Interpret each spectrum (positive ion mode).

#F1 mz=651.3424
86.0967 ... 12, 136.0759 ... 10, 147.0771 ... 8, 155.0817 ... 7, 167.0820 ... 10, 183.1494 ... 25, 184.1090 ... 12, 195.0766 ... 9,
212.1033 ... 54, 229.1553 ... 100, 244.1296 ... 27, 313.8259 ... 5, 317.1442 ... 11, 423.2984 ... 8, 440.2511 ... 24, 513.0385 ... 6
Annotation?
Low-mass fragments fit 167.0820 C8H11N2O2+, 155.0817 C7H11N2O2+, 147.0771 C5H11N2O3+, 136.0759 C8H10NO+, 86.0967 C5H12N+. Retention 3.0 min.

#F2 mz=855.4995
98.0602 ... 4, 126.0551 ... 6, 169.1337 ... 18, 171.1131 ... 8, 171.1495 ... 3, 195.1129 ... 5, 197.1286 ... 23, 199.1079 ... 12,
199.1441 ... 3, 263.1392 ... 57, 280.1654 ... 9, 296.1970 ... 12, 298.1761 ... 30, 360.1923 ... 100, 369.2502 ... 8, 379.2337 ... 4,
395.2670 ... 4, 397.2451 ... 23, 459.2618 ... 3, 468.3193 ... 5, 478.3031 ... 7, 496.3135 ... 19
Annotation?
Main product ions: 298.1761 C14H24N3O4+, 296.1970 C15H26N3O3+, 263.1392 C14H19N2O3+, 199.1079 C9H15N2O3+, 197.1286 C10H17N2O2+, 169.1337 C9H17N2O+. Tentatively CC(C)C(NC(=O)C(NC(=O)C1CCCN1C(=O)C(N)C(C)O)C(C)C)C(=O)NC(C(=O)N1CCCC1C(=O)N1CCCC1C(=O)NC(Cc1ccccc1)C(=O)O)C(C)C or a related isomer (C43H66N8O10, [M+H]+). Likely class: Polypeptides. Retention 3.0 min.
Possible structures for C43H66N8O10 [M+H]+ (probability): CC(C)C(NC(=O)C(NC(=O)C1CCCN1C(=O)C(N)C(C)O)C(C)C)C(=O)NC(C(=O)N1CCCC1C(=O)N1CCCC1C(=O)NC(Cc1ccccc1)C(=O)O)C(C)C 0.64; not listed 0.36

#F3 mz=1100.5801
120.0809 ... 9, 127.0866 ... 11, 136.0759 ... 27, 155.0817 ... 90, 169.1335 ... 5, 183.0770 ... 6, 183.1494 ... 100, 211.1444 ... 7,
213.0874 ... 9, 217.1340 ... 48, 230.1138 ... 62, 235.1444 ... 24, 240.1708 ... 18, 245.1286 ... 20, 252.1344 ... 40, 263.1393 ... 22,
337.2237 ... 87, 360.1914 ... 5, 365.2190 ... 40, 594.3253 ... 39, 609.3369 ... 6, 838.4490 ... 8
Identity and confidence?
Fragments: 230.1138 C9H16N3O4+, 183.1494 C10H19N2O+, 155.0817 C7H11N2O2+. Tentatively CCC(C)C(NC(=O)C1CCCN1C(=O)CNC(=O)C1CCCN1C(=O)C(Cc1ccccc1)NC(=O)C1CCCN1C(=O)C(Cc1ccc(O)cc1)NC(=O)C(N)C(C)C)C(=O)N1CCCC1C(=O)NC(CC(N)=O)C(=O)O or a related isomer (C55H77N11O13, [M+H]+). Likely class: Carboxylic acids and derivatives. Retention 2.9 min.
Possible structures for C55H77N11O13 [M+H]+ (probability): CCC(C)C(NC(=O)C1CCCN1C(=O)CNC(=O)C1CCCN1C(=O)C(Cc1ccccc1)NC(=O)C1CCCN1C(=O)C(Cc1ccc(O)cc1)NC(=O)C(N)C(C)C)C(=O)N1CCCC1C(=O)NC(CC(N)=O)C(=O)O 0.20; not listed 0.80

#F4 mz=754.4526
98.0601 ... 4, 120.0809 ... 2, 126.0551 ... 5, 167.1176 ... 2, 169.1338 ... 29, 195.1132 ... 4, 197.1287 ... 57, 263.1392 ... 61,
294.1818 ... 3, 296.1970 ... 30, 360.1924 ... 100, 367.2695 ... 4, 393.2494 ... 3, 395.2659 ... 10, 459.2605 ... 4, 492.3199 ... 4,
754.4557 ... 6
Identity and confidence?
Main product ions: 296.1970 C15H26N3O3+, 263.1392 C14H19N2O3+, 197.1287 C10H17N2O2+, 169.1338 C9H17N2O+, 126.0551 C6H8NO2+, 98.0601 C5H8NO+. Tentative composition C39H60N7O8+. Retention 3.0 min.
Possible structures for C39H59N7O8 [M+H]+ (probability): CC(C)C(NC(=O)C1CCCN1)C(=O)NC(C(=O)NC(C(=O)N1CCCC1C(=O)N1CCCC1C(=O)NC(Cc1ccccc1)C(=O)O)C(C)C)C(C)C (in silico) 0.07; CC(C)C(N)C(=O)N1CCCC1C(=O)NC(C(=O)NC(C(=O)N1CCCC1C(=O)N1CCCC1C(=O)NC(Cc1ccccc1)C(=O)O)C(C)C)C(C)C (in silico) 0.03; not listed 0.90

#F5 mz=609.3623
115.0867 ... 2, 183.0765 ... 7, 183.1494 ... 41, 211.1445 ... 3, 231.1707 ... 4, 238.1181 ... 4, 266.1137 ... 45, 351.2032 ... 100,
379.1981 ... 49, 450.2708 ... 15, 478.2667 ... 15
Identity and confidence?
Fragments: 379.1981 C18H27N4O5+, 266.1137 C12H16N3O4+. C29H49N6O8+; most likely C29H48N6O8 as [M+H]+. No structure assigned. Retention 3.0 min.

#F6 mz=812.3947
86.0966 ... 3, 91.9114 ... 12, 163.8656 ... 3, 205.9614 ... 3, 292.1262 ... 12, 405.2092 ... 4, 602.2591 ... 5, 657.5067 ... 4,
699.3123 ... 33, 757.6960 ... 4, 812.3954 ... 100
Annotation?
Tentatively CCC(C)C(NC(=O)C1CCCN1C(=O)CNC(=O)C1CCCN1C(=O)C(Cc1ccccc1)NC(=O)C1CCCN1C(=O)C(N)Cc1ccc(O)cc1)C(=O)O or a related isomer (C41H55N7O9, [M+Na]+). This scan alone may not settle the call. Retention 3.0 min.
Possible structures for C41H55N7O9 [M+Na]+ (probability): CCC(C)C(NC(=O)C1CCCN1C(=O)CNC(=O)C1CCCN1C(=O)C(Cc1ccccc1)NC(=O)C1CCCN1C(=O)C(N)Cc1ccc(O)cc1)C(=O)O 0.54; CC(C)CC(NC(=O)C1CCCN1C(=O)CNC(=O)C1CCCN1C(=O)C(Cc1ccccc1)NC(=O)C1CCCN1C(=O)C(N)Cc1ccc(O)cc1)C(=O)O (in silico) 0.03; not listed 0.43

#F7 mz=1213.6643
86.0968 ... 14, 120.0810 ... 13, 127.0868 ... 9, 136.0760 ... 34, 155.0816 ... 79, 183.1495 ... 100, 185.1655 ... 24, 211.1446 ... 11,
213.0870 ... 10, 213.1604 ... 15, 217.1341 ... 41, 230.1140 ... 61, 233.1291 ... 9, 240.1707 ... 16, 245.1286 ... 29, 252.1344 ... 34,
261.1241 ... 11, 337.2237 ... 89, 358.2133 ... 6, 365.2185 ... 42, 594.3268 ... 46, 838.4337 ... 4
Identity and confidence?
Assigned ions: 183.1495 C10H19N2O+, 155.0816 C7H11N2O2+. Tentatively CCC(C)C(NC(=O)C1CCCN1C(=O)CNC(=O)C1CCCN1C(=O)C(Cc1ccccc1)NC(=O)C1CCCN1C(=O)C(Cc1ccc(O)cc1)NC(=O)C(NC(=O)C(N)CC(C)C)C(C)C)C(=O)N1CCCC1C(=O)NC(CC(N)=O)C(=O)O or a related isomer (C61H88N12O14, [M+H]+). Retention 3.1 min.
Possible structures for C61H88N12O14 [M+H]+ (probability): CCC(C)C(NC(=O)C1CCCN1C(=O)CNC(=O)C1CCCN1C(=O)C(Cc1ccccc1)NC(=O)C1CCCN1C(=O)C(Cc1ccc(O)cc1)NC(=O)C(NC(=O)C(N)CC(C)C)C(C)C)C(=O)N1CCCC1C(=O)NC(CC(N)=O)C(=O)O 0.29; not listed 0.71

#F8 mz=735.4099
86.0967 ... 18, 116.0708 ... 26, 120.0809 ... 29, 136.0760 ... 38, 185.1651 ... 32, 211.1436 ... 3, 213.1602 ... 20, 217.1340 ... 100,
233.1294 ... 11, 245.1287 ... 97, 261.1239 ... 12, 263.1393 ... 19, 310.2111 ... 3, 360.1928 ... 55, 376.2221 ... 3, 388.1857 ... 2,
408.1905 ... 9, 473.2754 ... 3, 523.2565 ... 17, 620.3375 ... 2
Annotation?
Main product ions: 360.1928 C19H26N3O4+, 245.1287 C14H17N2O2+, 217.1340 C13H17N2O+. Tentatively CC(C)CC(N)C(=O)NC(C(=O)NC(Cc1ccc(O)cc1)C(=O)N1CCCC1C(=O)NC(Cc1ccccc1)C(=O)N1CCCC1C(=O)O)C(C)C or a related isomer (C39H54N6O8, [M+H]+). Likely class: Polypeptides. Retention 3.1 min.
Possible structures for C39H54N6O8 [M+H]+ (probability): CC(C)CC(N)C(=O)NC(C(=O)NC(Cc1ccc(O)cc1)C(=O)N1CCCC1C(=O)NC(Cc1ccccc1)C(=O)N1CCCC1C(=O)O)C(C)C 0.51; not listed 0.49

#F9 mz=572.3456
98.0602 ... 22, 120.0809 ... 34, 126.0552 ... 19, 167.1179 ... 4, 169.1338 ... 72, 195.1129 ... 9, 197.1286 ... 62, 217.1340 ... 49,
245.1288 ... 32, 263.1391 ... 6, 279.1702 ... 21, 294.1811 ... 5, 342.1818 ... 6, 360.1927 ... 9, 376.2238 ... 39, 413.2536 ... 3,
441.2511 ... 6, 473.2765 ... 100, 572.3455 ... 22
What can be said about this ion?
Main product ions: 473.2765 C25H37N4O5+, 217.1340 C13H17N2O+, 197.1286 C10H17N2O2+, 169.1338 C9H17N2O+. Tentatively CC(C)CC(NC(=O)C(Cc1ccccc1)NC(=O)C1CCCN1C(=O)C1CCCN1C(=O)C(N)C(C)C)C(=O)O or a related isomer (C30H45N5O6, [M+H]+). Likely class: Polypeptides. Retention 3.0 min.
Possible structures for C30H45N5O6 [M+H]+ (probability): CC(C)CC(NC(=O)C(Cc1ccccc1)NC(=O)C1CCCN1C(=O)C1CCCN1C(=O)C(N)C(C)C)C(=O)O 0.57; CCC(C)C(NC(=O)C(Cc1ccccc1)NC(=O)C1CCCN1C(=O)C1CCCN1C(=O)C(N)C(C)C)C(=O)O (in silico) 0.05; not listed 0.38

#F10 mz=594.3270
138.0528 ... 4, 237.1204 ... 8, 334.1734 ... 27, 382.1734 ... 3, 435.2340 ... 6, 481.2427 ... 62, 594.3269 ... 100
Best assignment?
Fragment formulas: 481.2427 C24H34N4NaO5+, 138.0528 C5H9NNaO2+. Tentatively CC(C)CC(NC(=O)C(Cc1ccccc1)NC(=O)C1CCCN1C(=O)C1CCCN1C(=O)C(N)C(C)C)C(=O)O or a related isomer (C30H45N5O6, [M+Na]+). Retention 3.0 min.
Possible structures for C30H45N5O6 [M+Na]+ (probability): CC(C)CC(NC(=O)C(Cc1ccccc1)NC(=O)C1CCCN1C(=O)C1CCCN1C(=O)C(N)C(C)C)C(=O)O 0.37; CCC(C)C(NC(=O)C(Cc1ccccc1)NC(=O)C1CCCN1C(=O)C1CCCN1C(=O)C(N)C(C)C)C(=O)O (in silico) 0.07; not listed 0.56

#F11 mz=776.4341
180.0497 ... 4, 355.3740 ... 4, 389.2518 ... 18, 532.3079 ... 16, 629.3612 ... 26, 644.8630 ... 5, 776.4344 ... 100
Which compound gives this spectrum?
C39H59N7NaO8+; most likely C39H59N7O8 as [M+Na]+. No structure assigned. This scan alone may not settle the call. Retention 3.0 min.
Possible structures for C39H59N7O8 [M+Na]+ (probability): CC(C)C(N)C(=O)N1CCCC1C(=O)NC(C(=O)NC(C(=O)N1CCCC1C(=O)N1CCCC1C(=O)NC(Cc1ccccc1)C(=O)O)C(C)C)C(C)C (in silico) 0.10; not listed 0.90

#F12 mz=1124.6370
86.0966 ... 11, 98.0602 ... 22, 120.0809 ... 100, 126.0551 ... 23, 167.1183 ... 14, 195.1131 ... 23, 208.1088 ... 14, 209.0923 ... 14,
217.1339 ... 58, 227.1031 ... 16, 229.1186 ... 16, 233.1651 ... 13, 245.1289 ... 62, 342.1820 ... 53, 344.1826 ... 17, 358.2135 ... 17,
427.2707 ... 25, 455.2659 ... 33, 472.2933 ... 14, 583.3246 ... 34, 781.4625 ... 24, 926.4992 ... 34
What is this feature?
Low-mass fragments fit 167.1183 C9H15N2O+, 126.0551 C6H8NO2+, 120.0809 C8H10N+, 98.0602 C5H8NO+, 86.0966 C5H12N+. Retention 3.1 min.

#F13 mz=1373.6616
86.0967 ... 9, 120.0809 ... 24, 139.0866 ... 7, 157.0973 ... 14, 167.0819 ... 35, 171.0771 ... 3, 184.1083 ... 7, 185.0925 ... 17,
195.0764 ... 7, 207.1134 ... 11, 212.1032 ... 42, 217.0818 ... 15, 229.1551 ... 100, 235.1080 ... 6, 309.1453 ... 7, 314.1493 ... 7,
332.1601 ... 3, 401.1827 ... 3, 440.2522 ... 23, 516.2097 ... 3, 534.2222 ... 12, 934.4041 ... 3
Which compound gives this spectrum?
Low-mass fragments fit 167.0819 C8H11N2O2+, 157.0973 C7H13N2O2+, 139.0866 C7H11N2O+, 120.0809 C8H10N+, 86.0967 C5H12N+. Retention 3.0 min.

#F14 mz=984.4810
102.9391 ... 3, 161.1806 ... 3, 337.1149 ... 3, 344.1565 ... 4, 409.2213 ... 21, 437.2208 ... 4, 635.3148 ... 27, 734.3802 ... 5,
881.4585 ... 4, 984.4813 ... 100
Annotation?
Tentative composition C48H67N9NaO12+. This scan alone may not settle the call. Retention 3.2 min.

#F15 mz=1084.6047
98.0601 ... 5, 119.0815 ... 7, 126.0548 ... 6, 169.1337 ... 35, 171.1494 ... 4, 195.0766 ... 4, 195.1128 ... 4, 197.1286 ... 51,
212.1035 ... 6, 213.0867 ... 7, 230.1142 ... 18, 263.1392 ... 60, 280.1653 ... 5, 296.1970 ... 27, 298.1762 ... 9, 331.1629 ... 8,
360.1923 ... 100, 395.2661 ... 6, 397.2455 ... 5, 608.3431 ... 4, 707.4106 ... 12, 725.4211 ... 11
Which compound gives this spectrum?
Fragment formulas: 298.1762 C14H24N3O4+, 296.1970 C15H26N3O3+, 263.1392 C14H19N2O3+, 213.0867 C9H13N2O4+, 197.1286 C10H17N2O2+, 169.1337 C9H17N2O+. Tentatively CC(C)C(NC(=O)C(NC(=O)C1CCCN1C(=O)C(NC(=O)C(CCC(N)=O)NC(=O)C(N)C(C)O)C(C)O)C(C)C)C(=O)NC(C(=O)N1CCCC1C(=O)N1CCCC1C(=O)NC(Cc1ccccc1)C(=O)O)C(C)C or a related isomer (C52H81N11O14, [M+H]+). Likely class: Carboxylic acids and derivatives. Retention 3.0 min.
Possible structures for C52H81N11O14 [M+H]+ (probability): CC(C)C(NC(=O)C(NC(=O)C1CCCN1C(=O)C(NC(=O)C(CCC(N)=O)NC(=O)C(N)C(C)O)C(C)O)C(C)C)C(=O)NC(C(=O)N1CCCC1C(=O)N1CCCC1C(=O)NC(Cc1ccccc1)C(=O)O)C(C)C 0.35; not listed 0.65

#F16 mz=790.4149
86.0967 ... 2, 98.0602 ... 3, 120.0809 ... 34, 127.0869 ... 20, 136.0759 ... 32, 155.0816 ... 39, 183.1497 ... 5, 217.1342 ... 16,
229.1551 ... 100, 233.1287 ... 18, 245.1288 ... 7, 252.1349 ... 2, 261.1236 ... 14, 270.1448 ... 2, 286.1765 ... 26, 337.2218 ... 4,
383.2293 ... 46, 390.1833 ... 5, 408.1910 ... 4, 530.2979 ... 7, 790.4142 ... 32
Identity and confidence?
Main product ions: 229.1551 C11H21N2O3+, 155.0816 C7H11N2O2+. Likely CCC(C)C(NC(=O)C1CCCN1C(=O)CNC(=O)C1CCCN1C(=O)C(Cc1ccccc1)NC(=O)C1CCCN1C(=O)C(N)Cc1ccc(O)cc1)C(=O)O or a close isomer (C41H55N7O9, [M+H]+). Retention 3.0 min.
Possible structures for C41H55N7O9 [M+H]+ (probability): CCC(C)C(NC(=O)C1CCCN1C(=O)CNC(=O)C1CCCN1C(=O)C(Cc1ccccc1)NC(=O)C1CCCN1C(=O)C(N)Cc1ccc(O)cc1)C(=O)O 0.76; not listed 0.24

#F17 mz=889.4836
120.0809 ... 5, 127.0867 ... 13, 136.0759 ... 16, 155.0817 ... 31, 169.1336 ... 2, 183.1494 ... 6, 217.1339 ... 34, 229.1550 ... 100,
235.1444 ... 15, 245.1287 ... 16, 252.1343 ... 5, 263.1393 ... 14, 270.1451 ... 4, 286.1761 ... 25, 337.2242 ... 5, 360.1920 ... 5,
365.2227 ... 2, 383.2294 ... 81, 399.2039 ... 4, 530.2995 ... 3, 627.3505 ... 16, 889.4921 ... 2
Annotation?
Assigned ions: 627.3505 C32H47N6O7+, 286.1761 C13H24N3O4+, 245.1287 C14H17N2O2+, 229.1550 C11H21N2O3+, 217.1339 C13H17N2O+, 155.0817 C7H11N2O2+. Tentatively CCC(C)C(NC(=O)C1CCCN1C(=O)CNC(=O)C1CCCN1C(=O)C(Cc1ccccc1)NC(=O)C1CCCN1C(=O)C(Cc1ccc(O)cc1)NC(=O)C(N)C(C)C)C(=O)O or a related isomer (C46H64N8O10, [M+H]+). Retention 3.1 min.
Possible structures for C46H64N8O10 [M+H]+ (probability): CCC(C)C(NC(=O)C1CCCN1C(=O)CNC(=O)C1CCCN1C(=O)C(Cc1ccccc1)NC(=O)C1CCCN1C(=O)C(Cc1ccc(O)cc1)NC(=O)C(N)C(C)C)C(=O)O 0.37; CCC(C)C(NC(=O)C1CCCN1C(=O)CNC(=O)C1CCCN1C(=O)C(Cc1ccccc1)NC(=O)C1CCCN1C(=O)C(NC(=O)C(N)Cc1ccc(O)cc1)C(C)C)C(=O)O (in silico) 0.03; not listed 0.60

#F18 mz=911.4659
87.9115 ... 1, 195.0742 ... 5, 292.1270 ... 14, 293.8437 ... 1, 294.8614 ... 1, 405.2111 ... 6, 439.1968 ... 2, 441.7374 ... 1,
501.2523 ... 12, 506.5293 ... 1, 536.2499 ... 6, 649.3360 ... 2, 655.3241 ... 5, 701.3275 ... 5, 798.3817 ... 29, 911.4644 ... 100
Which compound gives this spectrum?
Tentatively CCC(C)C(NC(=O)C1CCCN1C(=O)CNC(=O)C1CCCN1C(=O)C(Cc1ccccc1)NC(=O)C1CCCN1C(=O)C(Cc1ccc(O)cc1)NC(=O)C(N)C(C)C)C(=O)O or a related isomer (C46H64N8O10, [M+Na]+). Retention 3.1 min.
Possible structures for C46H64N8O10 [M+Na]+ (probability): CCC(C)C(NC(=O)C1CCCN1C(=O)CNC(=O)C1CCCN1C(=O)C(Cc1ccccc1)NC(=O)C1CCCN1C(=O)C(Cc1ccc(O)cc1)NC(=O)C(N)C(C)C)C(=O)O 0.57; not listed 0.43

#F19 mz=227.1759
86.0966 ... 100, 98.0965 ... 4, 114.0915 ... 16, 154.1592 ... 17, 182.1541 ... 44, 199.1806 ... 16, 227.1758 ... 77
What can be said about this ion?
Neutral losses: CO to 199.1806, CH3NO to 182.1541. Fragments: 182.1541 C11H20NO+, 86.0966 C5H12N+. Tentatively Cyclo(L-leucyl-leucyl), CC(C)CC1NC(=O)C(CC(C)C)NC1=O or a related isomer (C12H22N2O2, [M+H]+). Likely class: Carboxylic acids and derivatives. Retention 3.0 min.
Possible structures for C12H22N2O2 [M+H]+ (probability): Cyclo(L-leucyl-leucyl), CC(C)CC1NC(=O)C(CC(C)C)NC1=O 0.51; Cyclo-(Leu-Ile), CCC(C)C1N=C(O)C(CC(C)C)N=C1O 0.04; not listed 0.45

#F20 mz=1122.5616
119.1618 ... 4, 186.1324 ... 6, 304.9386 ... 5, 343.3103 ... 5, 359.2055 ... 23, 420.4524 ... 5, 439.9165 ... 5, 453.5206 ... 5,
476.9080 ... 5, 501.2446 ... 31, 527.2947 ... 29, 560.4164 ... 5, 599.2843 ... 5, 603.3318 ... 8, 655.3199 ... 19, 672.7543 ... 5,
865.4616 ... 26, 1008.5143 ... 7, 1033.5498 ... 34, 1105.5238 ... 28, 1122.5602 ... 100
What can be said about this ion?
C55H77N11NaO13+; most likely C55H77N11O13 as [M+Na]+. No structure assigned. Likely class: Carboxylic acids and derivatives. Another ion of the same compound would help confirm this. Retention 2.9 min.

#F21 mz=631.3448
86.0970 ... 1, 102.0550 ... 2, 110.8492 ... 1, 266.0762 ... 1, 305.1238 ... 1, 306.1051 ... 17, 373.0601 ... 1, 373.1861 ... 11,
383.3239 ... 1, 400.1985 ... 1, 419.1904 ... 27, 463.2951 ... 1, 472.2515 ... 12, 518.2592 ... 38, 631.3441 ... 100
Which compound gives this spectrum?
C29H48N6NaO8+; most likely C29H48N6O8 as [M+Na]+. No structure assigned. Retention 3.0 min.

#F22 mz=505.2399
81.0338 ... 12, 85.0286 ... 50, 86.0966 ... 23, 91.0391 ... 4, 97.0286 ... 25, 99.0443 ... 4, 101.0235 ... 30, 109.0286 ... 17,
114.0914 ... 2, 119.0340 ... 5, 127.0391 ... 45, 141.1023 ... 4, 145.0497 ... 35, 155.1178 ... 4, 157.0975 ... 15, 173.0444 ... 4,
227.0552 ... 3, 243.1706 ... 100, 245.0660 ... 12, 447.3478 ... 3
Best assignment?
Peaks explained: 243.1706 C12H23N2O3+, 145.0497 C6H9O4+, 127.0391 C6H7O3+, 85.0286 C4H5O2+. Tentatively CC(C)CC1NC(=O)C(CC(C)C)N(OC2OC(COC(=O)CCC(=O)O)C(O)C(O)C2O)C1=O or a related isomer (C22H36N2O11, [M+H]+). Likely class: Saccharolipids. Retention 3.2 min.
Possible structures for C22H36N2O11 [M+H]+ (probability): CC(C)CC1NC(=O)C(CC(C)C)N(OC2OC(COC(=O)CCC(=O)O)C(O)C(O)C2O)C1=O 0.21; not listed 0.79

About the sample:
The study covers: Pseudomonas, Bacillus
Mass spectrometer: Q Exactive
Time: 48 hours
Data set: Pseud Bac timecourse
Repository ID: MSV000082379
